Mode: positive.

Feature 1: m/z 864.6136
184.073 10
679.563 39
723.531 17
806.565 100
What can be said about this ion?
Best ion formula, uncertain: C46H88NO11S+. What was isolated is the M+2 isotope of that ion. Eluted at 6.1 min.

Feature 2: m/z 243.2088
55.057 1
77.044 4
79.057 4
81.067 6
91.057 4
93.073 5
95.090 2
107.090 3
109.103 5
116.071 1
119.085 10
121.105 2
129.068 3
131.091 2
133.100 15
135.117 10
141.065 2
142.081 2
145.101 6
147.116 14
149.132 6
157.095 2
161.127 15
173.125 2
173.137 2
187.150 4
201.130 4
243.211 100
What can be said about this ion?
Composition C18H27+; not identified further. A better scan would help confirm this. Eluted at 6.0 min.

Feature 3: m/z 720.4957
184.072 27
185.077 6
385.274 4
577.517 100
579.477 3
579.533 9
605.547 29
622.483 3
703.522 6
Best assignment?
Best ion formula, uncertain: C41H71NO7P+. A better scan would help confirm this. Estimated probability 0.87. Eluted at 6.0 min.
Peak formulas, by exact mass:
  577.517 = C37H69O4+
  184.072 = C5H15NO4P+

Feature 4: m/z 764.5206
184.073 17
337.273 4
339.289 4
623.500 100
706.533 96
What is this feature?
Composition C43H75NO8P+; not identified further. Likely class: Glycerophospholipids. Estimated probability 0.99. Eluted at 6.0 min.
Peak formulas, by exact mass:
  339.289 = C21H39O3+
  337.273 = C21H37O3+
  184.073 = C5H15NO4P+

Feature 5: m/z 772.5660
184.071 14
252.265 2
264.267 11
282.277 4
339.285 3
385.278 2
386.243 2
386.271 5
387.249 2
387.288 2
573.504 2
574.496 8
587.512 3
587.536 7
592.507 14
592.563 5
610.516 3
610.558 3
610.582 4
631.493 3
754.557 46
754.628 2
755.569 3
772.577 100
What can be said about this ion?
Mass differences fit H2O to 754.557, C6H12O6 to 592.507. No formula scored well. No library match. Eluted at 5.7 min.

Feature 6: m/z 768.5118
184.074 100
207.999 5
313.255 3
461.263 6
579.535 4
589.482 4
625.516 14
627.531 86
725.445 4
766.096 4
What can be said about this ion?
C42H75NO9P+; most likely C42H74NO9P as [M+H]+. No structure assigned. Estimated probability 0.74. Eluted at 5.9 min.
Peak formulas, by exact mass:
  627.531 = C41H71O4+
  625.516 = C41H69O4+
  579.535 = C37H71O4+
  184.074 = C5H15NO4P+

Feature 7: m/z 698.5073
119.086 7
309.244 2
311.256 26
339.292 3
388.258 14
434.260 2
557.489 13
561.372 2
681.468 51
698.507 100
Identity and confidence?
Composition C39H73NO7P+; not identified further. Likely class: Glycerophospholipids. Estimated probability 0.97. Eluted at 6.1 min.
Peak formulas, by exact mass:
  698.507 = C39H73NO7P+ (precursor)
  557.489 = C37H65O3+
  388.258 = C20H39NO4P+
  311.256 = C19H35O3+
  119.086 = C9H11+

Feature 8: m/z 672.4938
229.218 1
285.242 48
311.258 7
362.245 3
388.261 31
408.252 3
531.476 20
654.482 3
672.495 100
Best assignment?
A weak lead: PE O-32:3, C37H70NO7P, [M+H]+. Estimated probability 0.66. Eluted at 6.1 min.
Peak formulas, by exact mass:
  672.495 = C37H71NO7P+ (precursor)
  654.482 = C37H69NO6P+ (loss of H2O)
  531.476 = C35H63O3+
  408.252 = C19H39NO6P+
  388.261 = C20H39NO4P+
  362.245 = C18H37NO4P+
  311.258 = C19H35O3+
  285.242 = C17H33O3+

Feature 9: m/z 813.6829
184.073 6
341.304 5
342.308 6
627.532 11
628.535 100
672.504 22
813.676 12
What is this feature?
Best ion formula, uncertain: C47H94N2O6P+. Eluted at 5.8 min.

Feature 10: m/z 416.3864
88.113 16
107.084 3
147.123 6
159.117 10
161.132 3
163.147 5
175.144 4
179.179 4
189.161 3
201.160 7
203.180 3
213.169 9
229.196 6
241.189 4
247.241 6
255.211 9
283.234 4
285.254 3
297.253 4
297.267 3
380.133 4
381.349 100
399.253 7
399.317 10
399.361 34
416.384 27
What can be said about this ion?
C28H50NO+; most likely C28H49NO as [M+H]+. No structure assigned. Likely class: Steroids and steroid derivatives. Estimated probability 0.75. Eluted at 5.7 min.
Peak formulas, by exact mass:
  416.384 = C28H50NO+ (precursor)
  399.361 = C28H47O+ (loss of NH3)
  381.349 = C28H45+ (loss of H2O + NH3)
  247.241 = C18H31+
  229.196 = C17H25+
  179.179 = C13H23+
  163.147 = C12H19+
  159.117 = C12H15+
  88.113 = C5H14N+

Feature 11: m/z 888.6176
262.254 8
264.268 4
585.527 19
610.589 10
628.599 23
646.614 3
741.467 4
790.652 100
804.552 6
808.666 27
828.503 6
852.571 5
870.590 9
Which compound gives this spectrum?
A weak lead: SHexCer 42:3;O2, C48H89NO11S, [M+H]+. Estimated probability 0.96. Eluted at 6.3 min.
Peak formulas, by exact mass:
  808.666 = C48H90NO8+ (loss of SO3)
  790.652 = C48H88NO7+ (loss of H2O4S)
  264.268 = C18H34N+
  262.254 = C18H32N+

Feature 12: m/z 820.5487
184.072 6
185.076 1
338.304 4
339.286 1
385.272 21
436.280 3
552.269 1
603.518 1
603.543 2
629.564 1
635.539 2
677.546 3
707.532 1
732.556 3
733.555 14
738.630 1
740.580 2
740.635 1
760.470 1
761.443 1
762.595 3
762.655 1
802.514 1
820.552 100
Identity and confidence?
A weak lead: PS O-40:7, C46H78NO9P, [M+H]+. Estimated probability 0.52. Eluted at 6.0 min.
Peak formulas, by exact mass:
  820.552 = C46H79NO9P+ (precursor)
  740.580 = C46H78NO6+ (loss of HPO3)
  733.555 = C44H78O6P+ (loss of C2HNO3)
  629.564 = C45H73O+
  552.269 = C28H43NO8P+
  436.280 = C21H43NO6P+
  338.304 = C21H40NO2+
  184.072 = C5H15NO4P+

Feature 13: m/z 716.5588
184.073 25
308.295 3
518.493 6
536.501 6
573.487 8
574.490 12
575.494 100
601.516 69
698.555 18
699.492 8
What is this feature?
C40H79NO7P+; most likely C40H78NO7P as [M+H]+. No structure assigned. Likely class: Glycerophospholipids. A better scan would help confirm this. Estimated probability 0.76. Eluted at 6.0 min.
Peak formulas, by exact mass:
  601.516 = C39H69O4+
  573.487 = C37H65O4+
  536.501 = C34H66NO3+
  518.493 = C34H64NO2+
  184.073 = C5H15NO4P+

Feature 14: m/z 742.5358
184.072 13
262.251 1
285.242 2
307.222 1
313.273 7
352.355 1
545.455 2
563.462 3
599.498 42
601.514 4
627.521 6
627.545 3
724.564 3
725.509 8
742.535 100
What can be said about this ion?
Best ion formula, uncertain: C41H77NO8P+. Likely class: Glycerophospholipids. Estimated probability 0.89. Eluted at 5.7 min.
Peak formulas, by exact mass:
  742.535 = C41H77NO8P+ (precursor)
  725.509 = C41H74O8P+ (loss of NH3)
  627.545 = C38H76O4P+
  545.455 = C35H61O4+
  313.273 = C19H37O3+
  285.242 = C17H33O3+
  184.072 = C9H12O4+•

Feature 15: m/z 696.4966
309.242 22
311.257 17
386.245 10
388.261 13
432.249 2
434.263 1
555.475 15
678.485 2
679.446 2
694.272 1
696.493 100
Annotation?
Probably PE O-34:5, C39H70NO7P, as [M+H]+. Estimated probability 0.73. Eluted at 5.8 min.
Peak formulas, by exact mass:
  696.493 = C39H71NO7P+ (precursor)
  678.485 = C39H69NO6P+ (loss of H2O)
  555.475 = C37H63O3+
  432.249 = C21H39NO6P+
  388.261 = C20H39NO4P+
  386.245 = C20H37NO4P+
  311.257 = C19H35O3+
  309.242 = C19H33O3+

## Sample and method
Organism or sample type: Mus musculus
Health: diabetic
Material: sciatic nerve
Enos background: +/+
Genotype: db/db
Project: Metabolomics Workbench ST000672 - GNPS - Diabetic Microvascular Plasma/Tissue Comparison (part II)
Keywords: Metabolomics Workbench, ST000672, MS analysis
